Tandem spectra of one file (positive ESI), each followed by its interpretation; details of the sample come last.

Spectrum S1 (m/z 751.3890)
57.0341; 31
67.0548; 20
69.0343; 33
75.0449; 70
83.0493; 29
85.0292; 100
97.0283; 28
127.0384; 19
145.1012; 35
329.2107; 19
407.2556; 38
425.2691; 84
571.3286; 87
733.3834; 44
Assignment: Tentative composition C39H59O14+. Likely class: Steroids and steroid derivatives. (p = 0.80).
Peak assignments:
733.3834 = C39H57O13+ (H2O lost)
571.3286 = C33H47O8+ (C6H12O6 lost)
425.2691 = C27H37O4+
329.2107 = C21H29O3+
145.1012 = C11H13+
127.0384 = C6H7O3+
97.0283 = C5H5O2+
85.0292 = C4H5O2+
83.0493 = C5H7O+
75.0449 = C3H7O2+
69.0343 = C4H5O+
67.0548 = C5H7+
57.0341 = C3H5O+

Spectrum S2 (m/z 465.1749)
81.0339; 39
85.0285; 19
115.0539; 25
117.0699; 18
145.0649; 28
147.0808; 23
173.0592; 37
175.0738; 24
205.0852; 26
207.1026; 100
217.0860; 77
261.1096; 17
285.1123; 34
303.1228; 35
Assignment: Tentative composition C23H29O10+. (p = 0.57).
Peak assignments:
303.1228 = C17H19O5+ (C6H10O5 lost)
285.1123 = C17H17O4+ (C6H12O6 lost)
217.0860 = C13H13O3+
207.1026 = C12H15O3+
173.0592 = C11H9O2+
147.0808 = C10H11O+
145.0649 = C10H9O+
117.0699 = C9H9+
115.0539 = C9H7+
85.0285 = C4H5O2+
81.0339 = C5H5O+

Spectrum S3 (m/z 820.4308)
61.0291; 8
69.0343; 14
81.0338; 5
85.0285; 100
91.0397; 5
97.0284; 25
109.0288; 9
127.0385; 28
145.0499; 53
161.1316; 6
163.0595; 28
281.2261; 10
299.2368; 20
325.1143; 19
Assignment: Tentatively CC(=O)C1CCC2C3CC=C4CC(OC5OC(COC6OC(CO)C(O)C(O)C6O)C(O)C(O)C5OC5OC(CO)C(O)C(O)C5O)CCC4(C)C3CCC12C or a related isomer (C39H62O17, [M+NH4]+). (p = 0.51).
Peak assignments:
325.1143 = C12H21O10+
299.2368 = C21H31O+
281.2261 = C21H29+
163.0595 = C6H11O5+
145.0499 = C6H9O4+
127.0385 = C6H7O3+
109.0288 = C6H5O2+
97.0284 = C5H5O2+
91.0397 = C3H7O3+
85.0285 = C4H5O2+
81.0338 = C5H5O+
69.0343 = C4H5O+
61.0291 = C2H5O2+

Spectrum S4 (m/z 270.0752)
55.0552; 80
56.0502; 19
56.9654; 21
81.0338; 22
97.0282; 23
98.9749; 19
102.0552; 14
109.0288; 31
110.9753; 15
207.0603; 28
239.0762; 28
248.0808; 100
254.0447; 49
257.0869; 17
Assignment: Fragments with one fitting formula: 109.0288 C6H5O2+, 102.0552 C4H8NO2+, 81.0338 C5H5O+, 56.0502 C3H6N+.

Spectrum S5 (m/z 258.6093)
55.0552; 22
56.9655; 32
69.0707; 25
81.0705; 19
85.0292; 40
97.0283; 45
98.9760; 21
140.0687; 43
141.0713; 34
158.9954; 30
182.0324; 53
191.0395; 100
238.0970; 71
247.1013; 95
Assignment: No annotation.

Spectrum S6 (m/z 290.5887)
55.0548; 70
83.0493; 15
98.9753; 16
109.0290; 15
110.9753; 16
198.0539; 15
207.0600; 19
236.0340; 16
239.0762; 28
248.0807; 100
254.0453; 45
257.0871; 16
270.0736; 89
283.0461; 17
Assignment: Fragments with one fitting formula: 83.0493 C5H7O+, 55.0548 C4H7+.

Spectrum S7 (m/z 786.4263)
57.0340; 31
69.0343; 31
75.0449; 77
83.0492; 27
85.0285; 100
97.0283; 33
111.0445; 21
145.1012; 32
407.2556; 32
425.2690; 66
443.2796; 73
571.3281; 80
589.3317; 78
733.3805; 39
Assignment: Tentative composition C39H64NO15+. Likely class: Steroids and steroid derivatives. (p = 0.80).
Peak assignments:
733.3805 = C39H57O13+ (2 H2O + NH3 lost)
443.2796 = C27H39O5+
425.2690 = C27H37O4+
145.1012 = C11H13+
111.0445 = C6H7O2+
97.0283 = C5H5O2+
85.0285 = C4H5O2+
83.0492 = C5H7O+
75.0449 = C3H7O2+
69.0343 = C4H5O+
57.0340 = C3H5O+

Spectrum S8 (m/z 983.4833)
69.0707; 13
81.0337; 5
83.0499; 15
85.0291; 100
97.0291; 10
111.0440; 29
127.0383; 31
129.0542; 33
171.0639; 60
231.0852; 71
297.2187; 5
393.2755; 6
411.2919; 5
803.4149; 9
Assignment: Fragments with one fitting formula: 111.0440 C6H7O2+, 97.0291 C5H5O2+, 85.0291 C4H5O2+, 83.0499 C5H7O+, 69.0707 C5H9+.

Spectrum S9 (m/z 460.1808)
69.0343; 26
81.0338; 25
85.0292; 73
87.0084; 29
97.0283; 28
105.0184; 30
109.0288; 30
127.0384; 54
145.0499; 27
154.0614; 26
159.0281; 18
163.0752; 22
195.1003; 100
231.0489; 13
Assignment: C20H30NO11+; most likely C20H26O11 as [M+NH4]+. No structure assigned. (p = 1.00).
Chance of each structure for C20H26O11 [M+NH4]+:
C=CCc1cc(OC)c(OC2OC(COC(=O)CC(=O)O)C(O)C(O)C2O)c(OC)c1 (in silico) (0.11)
none of these (0.89)
Peak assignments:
163.0752 = C10H11O2+
159.0281 = C6H7O5+
145.0499 = C6H9O4+
127.0384 = C6H7O3+
109.0288 = C6H5O2+
105.0184 = C3H5O4+
97.0283 = C5H5O2+
87.0084 = C3H3O3+
85.0292 = C4H5O2+
81.0338 = C5H5O+
69.0343 = C4H5O+

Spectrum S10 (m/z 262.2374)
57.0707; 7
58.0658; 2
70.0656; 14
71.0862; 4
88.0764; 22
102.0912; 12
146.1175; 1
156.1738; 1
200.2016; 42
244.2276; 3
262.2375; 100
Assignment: [M+H]+ of C14H31NO3, probably 2-[2-(2-hydroxyethoxy)ethyl-octylamino]ethanol, CCCCCCCCN(CCO)CCOCCO. Likely class: Organonitrogen compounds. (p = 0.70).
Chance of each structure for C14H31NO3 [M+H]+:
2-[2-(2-hydroxyethoxy)ethyl-octylamino]ethanol, CCCCCCCCN(CCO)CCOCCO (0.70)
none of these (0.30)
Peak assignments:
262.2375 = precursor
244.2276 = C14H30NO2+ (H2O lost)
200.2016 = C12H26NO+ (*CCN(CCO)CCCCCCCC)
102.0912 = C5H12NO+ (C9H20O2 lost)
88.0764 = C4H10NO+ (C10H22O2 lost)
71.0862 = C5H11+ (*CCCCC)
70.0656 = C4H8N+ (C10H24O3 lost)
57.0707 = C4H9+ (*CCCC)

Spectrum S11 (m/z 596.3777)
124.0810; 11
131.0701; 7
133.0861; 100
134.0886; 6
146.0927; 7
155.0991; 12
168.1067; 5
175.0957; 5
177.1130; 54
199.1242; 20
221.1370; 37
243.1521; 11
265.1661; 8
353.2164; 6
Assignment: Fragments with one fitting formula: 146.0927 C5H12N3O2+, 133.0861 C6H13O3+. Commonly read as 133.0861 (polyethylene glycol unit), though other structures fit.

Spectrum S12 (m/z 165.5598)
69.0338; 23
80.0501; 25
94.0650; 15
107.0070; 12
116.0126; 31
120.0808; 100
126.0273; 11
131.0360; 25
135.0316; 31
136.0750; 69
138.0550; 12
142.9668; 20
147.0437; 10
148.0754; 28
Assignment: No annotation.

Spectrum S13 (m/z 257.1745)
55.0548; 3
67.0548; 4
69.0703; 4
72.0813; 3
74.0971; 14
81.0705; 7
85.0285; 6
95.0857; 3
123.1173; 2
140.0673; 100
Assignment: Tentative composition C14H25O4+. Much of the strong signal is not assigned to this ion.

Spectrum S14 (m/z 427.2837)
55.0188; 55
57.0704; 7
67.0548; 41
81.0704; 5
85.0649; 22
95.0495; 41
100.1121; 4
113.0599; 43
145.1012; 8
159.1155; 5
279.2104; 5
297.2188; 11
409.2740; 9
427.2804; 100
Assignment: Losses from the precursor: H2O to 409.2740. Fragments with one fitting formula: 145.1012 C11H13+, 113.0599 C6H9O2+, 100.1121 C6H14N+, 95.0495 C6H7O+, 85.0649 C5H9O+, 81.0704 C6H9+, 67.0548 C5H7+, 57.0704 C4H9+.

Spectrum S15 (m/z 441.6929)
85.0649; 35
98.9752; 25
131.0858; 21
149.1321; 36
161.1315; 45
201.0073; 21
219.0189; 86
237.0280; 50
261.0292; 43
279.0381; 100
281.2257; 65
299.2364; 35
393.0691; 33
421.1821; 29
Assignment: Fragments with one fitting formula: 149.1321 C11H17+, 131.0858 C10H11+, 85.0649 C5H9O+.
